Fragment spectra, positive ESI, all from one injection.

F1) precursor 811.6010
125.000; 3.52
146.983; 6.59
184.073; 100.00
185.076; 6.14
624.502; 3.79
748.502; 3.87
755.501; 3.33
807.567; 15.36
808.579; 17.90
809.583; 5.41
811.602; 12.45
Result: Likely the lipid PC 38:4 (C46H84NO8P, [M+H]+). What was isolated is the M+1 isotope of that ion. Retention 12.2 min.

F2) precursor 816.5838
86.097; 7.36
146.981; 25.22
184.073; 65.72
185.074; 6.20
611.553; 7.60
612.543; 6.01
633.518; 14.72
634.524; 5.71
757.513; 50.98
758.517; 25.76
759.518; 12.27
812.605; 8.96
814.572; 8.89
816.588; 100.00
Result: Best ion formula, uncertain: C46H84NNaO7P+. Likely class: Glycerophospholipids. Retention 12.3 min.
Annotated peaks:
- 816.588 precursor
- 757.513 C43H75NaO7P+ loss of C3H9N
- 146.981 C2H5NaO4P+
- 86.097 C5H12N+

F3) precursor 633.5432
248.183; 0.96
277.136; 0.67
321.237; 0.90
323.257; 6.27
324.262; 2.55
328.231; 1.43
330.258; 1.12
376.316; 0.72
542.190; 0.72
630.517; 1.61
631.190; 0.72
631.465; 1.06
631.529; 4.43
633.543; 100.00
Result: Best ion formula, uncertain: C40H73O5+. This ion alone may not settle the call. Retention 12.5 min.

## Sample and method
Acquired on: maXis
Study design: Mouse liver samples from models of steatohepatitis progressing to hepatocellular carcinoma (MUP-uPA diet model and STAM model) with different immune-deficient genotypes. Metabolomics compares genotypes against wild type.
Sample metadata: run type: blank
Title: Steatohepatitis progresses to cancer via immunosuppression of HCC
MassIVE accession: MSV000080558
